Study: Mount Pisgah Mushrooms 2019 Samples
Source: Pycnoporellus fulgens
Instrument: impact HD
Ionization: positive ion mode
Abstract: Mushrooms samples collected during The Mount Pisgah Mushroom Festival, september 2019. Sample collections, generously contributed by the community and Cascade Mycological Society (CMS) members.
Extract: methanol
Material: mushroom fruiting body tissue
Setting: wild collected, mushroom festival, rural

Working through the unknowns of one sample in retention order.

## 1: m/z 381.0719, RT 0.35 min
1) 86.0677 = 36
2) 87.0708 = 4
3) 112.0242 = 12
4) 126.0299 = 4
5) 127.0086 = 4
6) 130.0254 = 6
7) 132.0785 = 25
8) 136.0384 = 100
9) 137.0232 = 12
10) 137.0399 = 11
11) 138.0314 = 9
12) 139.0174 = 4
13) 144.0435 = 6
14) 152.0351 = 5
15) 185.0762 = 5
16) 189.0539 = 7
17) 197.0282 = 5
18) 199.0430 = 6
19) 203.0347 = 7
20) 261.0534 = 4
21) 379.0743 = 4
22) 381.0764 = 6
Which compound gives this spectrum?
Likely inorganic or metal-containing ion. A better scan would help confirm this. (p = 0.60)

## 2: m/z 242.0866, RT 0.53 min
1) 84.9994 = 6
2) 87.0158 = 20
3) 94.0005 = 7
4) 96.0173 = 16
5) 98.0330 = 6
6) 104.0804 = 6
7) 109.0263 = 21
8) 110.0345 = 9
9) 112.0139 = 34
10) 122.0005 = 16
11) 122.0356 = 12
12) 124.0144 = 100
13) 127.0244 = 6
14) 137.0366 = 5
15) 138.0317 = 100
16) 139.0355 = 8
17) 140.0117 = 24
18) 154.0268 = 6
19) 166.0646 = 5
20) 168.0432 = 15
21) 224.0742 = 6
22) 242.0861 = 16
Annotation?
By mass alone: 110.0345 C4H4N3O+. No formula scored well. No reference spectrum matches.

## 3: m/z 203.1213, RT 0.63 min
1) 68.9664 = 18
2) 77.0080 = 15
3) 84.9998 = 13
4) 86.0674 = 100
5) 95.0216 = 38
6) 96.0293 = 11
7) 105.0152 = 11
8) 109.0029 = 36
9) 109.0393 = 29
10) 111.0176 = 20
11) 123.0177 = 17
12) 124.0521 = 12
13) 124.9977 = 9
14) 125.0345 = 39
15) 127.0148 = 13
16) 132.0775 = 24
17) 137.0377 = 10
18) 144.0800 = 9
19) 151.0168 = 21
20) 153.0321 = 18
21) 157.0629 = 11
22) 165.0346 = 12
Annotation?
No formula scored well. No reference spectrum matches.

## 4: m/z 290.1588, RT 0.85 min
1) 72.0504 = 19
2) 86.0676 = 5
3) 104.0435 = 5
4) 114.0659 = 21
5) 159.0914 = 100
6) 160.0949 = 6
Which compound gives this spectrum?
By mass alone: 114.0659 C4H8N3O+. No formula scored well. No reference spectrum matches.

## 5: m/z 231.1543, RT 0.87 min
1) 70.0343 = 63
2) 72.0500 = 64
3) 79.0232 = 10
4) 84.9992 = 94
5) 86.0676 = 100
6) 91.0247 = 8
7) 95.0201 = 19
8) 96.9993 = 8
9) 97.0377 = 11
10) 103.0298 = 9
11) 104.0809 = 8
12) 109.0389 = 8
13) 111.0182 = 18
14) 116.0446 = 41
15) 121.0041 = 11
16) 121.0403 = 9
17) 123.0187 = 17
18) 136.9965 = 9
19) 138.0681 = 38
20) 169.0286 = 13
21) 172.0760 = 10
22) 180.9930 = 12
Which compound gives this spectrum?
No formula scored well. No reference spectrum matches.

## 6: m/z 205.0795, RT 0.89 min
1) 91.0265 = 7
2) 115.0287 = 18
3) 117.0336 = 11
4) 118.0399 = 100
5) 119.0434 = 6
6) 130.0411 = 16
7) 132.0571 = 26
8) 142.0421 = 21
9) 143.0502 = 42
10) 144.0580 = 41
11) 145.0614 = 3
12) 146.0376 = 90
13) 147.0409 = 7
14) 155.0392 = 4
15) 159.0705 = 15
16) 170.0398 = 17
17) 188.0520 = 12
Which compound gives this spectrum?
Precursor loses NH3 to 188.0520. No formula scored well. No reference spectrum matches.

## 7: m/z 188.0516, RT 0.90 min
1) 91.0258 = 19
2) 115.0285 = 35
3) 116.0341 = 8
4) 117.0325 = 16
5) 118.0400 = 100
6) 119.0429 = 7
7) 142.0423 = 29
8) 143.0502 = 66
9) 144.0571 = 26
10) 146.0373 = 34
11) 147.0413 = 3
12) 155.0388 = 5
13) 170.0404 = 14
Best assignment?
Precursor loses H2O to 170.0404. No formula scored well. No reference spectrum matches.

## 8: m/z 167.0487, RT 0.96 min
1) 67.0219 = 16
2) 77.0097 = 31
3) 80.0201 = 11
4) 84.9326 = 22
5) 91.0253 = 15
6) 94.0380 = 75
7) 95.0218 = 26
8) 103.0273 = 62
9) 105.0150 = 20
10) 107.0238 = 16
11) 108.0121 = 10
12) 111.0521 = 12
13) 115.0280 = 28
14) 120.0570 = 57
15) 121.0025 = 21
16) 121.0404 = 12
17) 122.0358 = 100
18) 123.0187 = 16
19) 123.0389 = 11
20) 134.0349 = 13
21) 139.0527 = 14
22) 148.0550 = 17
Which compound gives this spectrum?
Precursor loses CO to 139.0527. No formula scored well. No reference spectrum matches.

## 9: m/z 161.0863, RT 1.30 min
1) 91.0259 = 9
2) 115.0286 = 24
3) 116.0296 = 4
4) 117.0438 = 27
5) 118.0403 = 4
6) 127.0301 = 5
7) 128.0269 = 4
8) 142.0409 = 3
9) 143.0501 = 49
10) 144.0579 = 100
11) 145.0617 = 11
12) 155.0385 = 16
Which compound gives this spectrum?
Probably not a sample metabolite as such: calcium adduct ion, CaC6H17O2+. (p = 0.61)

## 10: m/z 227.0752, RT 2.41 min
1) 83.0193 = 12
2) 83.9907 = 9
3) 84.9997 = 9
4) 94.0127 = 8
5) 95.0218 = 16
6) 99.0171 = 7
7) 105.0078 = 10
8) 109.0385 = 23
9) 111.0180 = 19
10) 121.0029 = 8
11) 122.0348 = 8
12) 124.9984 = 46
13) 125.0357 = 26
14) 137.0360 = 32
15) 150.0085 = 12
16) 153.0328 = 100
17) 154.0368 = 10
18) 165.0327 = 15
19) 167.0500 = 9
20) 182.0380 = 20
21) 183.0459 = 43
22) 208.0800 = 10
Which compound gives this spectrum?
No formula scored well. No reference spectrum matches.

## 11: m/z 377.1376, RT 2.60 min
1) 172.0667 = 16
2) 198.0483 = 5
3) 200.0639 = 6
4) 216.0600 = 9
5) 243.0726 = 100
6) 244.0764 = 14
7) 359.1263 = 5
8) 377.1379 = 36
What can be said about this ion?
Tentative formulas, best first: C15H25N2O7S+ 0.11. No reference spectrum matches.

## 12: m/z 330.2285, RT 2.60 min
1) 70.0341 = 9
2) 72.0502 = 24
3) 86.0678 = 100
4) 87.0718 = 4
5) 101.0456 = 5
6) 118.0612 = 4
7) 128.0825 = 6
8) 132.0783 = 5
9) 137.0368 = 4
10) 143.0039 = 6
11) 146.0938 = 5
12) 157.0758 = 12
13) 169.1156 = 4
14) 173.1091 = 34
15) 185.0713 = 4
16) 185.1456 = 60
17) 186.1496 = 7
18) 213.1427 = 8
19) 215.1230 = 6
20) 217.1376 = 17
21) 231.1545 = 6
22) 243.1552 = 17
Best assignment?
Tentative composition C17H32NO5+. A better scan would help confirm this. Some main peaks are unassigned, so the spectrum may be mixed.

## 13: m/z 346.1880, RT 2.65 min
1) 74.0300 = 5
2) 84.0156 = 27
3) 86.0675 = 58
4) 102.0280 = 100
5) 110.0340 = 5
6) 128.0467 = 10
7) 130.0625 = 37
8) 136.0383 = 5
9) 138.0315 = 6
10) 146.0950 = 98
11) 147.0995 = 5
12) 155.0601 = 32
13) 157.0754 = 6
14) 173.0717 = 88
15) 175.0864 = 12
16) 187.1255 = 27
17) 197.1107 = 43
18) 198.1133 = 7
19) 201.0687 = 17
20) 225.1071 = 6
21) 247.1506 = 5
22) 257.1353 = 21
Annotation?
By mass alone: 157.0754 C10H9N2+, 110.0340 C4H4N3O+. No formula scored well. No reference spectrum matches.

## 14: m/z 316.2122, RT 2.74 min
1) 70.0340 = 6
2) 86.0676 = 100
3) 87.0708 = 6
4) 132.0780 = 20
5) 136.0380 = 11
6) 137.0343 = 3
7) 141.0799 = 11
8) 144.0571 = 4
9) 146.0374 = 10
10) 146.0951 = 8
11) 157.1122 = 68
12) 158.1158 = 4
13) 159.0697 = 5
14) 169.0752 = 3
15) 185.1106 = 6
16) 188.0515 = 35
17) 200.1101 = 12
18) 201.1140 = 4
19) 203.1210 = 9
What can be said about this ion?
Tentative composition C16H30NO5+. A better scan would help confirm this. Some main peaks are unassigned, so the spectrum may be mixed.

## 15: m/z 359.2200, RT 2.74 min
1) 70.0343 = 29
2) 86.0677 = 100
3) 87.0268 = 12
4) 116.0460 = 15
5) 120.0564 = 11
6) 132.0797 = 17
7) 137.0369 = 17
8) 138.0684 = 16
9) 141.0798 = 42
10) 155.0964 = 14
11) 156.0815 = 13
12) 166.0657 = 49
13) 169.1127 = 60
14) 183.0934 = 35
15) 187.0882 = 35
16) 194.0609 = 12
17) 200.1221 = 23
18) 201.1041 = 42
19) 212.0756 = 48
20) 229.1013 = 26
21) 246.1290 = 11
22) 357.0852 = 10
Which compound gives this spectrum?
By mass alone: 156.0815 C11H10N+. No formula scored well. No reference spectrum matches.

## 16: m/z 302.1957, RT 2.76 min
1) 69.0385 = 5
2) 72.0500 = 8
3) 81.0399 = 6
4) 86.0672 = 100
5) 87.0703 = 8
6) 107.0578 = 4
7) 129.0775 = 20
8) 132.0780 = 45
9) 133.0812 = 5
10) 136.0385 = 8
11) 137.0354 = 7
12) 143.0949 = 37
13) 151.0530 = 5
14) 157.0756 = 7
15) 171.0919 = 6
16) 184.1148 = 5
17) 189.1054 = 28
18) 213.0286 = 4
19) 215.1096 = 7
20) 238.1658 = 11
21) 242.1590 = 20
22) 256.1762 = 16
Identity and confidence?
By mass alone: 157.0756 C10H9N2+. No formula scored well. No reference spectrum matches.

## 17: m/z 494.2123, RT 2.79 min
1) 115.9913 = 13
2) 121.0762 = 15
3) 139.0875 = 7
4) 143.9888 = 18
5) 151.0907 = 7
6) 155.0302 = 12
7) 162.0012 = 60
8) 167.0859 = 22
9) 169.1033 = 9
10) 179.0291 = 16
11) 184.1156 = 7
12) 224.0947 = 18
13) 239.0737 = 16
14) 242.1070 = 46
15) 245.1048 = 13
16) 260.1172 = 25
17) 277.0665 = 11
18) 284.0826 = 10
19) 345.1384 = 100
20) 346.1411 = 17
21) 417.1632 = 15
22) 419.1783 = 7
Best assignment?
By mass alone: 139.0875 C7H11N2O+, 121.0762 C7H9N2+. No formula scored well. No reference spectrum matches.

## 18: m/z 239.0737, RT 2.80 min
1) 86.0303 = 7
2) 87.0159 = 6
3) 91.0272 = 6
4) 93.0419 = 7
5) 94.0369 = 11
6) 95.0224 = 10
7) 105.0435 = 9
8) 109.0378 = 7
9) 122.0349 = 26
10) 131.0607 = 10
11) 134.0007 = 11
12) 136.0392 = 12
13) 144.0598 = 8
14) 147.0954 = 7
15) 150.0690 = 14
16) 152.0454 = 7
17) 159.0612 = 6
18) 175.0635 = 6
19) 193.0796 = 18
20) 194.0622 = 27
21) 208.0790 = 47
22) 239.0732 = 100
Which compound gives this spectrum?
No formula scored well. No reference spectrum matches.

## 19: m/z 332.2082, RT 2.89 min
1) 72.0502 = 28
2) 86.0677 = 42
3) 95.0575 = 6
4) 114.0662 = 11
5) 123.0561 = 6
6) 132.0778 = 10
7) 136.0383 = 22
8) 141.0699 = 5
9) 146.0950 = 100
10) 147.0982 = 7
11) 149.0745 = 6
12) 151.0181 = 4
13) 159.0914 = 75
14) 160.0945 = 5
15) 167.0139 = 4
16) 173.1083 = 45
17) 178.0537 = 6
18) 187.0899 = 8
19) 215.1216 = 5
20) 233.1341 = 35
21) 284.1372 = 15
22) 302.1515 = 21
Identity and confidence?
By mass alone: 159.0914 C10H11N2+, 141.0699 C11H9+, 114.0662 C4H8N3O+. Commonly read as 159.0914 (tryptophan immonium), though other structures fit. No formula scored well. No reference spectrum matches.

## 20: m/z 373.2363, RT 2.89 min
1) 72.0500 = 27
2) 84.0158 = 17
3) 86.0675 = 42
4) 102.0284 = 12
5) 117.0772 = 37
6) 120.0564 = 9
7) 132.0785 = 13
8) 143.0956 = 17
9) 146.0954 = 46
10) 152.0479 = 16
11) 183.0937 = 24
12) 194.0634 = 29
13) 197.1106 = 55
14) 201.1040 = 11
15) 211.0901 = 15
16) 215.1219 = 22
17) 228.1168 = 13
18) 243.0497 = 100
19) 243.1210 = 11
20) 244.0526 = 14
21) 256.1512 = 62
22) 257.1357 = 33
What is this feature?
Tentative composition C21H34NaO4+. This ion alone may not settle the call. Some main peaks are unassigned, so the spectrum may be mixed.

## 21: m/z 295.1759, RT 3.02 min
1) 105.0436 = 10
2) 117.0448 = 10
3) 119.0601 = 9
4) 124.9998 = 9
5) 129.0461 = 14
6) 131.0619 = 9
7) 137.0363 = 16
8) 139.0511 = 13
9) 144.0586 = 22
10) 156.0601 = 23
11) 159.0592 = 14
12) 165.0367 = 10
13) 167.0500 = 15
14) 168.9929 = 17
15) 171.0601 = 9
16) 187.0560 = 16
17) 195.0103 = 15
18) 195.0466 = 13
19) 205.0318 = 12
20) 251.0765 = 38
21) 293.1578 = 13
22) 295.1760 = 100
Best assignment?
By mass alone: 119.0601 C7H7N2+, 117.0448 C7H5N2+. No formula scored well. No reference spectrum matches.

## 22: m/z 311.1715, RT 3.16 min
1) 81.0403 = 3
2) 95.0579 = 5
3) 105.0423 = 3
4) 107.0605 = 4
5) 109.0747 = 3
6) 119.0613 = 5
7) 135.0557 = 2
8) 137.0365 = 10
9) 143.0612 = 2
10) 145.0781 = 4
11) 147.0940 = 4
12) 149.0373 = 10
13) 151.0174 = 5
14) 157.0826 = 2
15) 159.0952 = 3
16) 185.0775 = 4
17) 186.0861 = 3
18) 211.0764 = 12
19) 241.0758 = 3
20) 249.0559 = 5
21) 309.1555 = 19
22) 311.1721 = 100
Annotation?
By mass alone: 107.0605 C6H7N2+. No formula scored well. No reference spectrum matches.
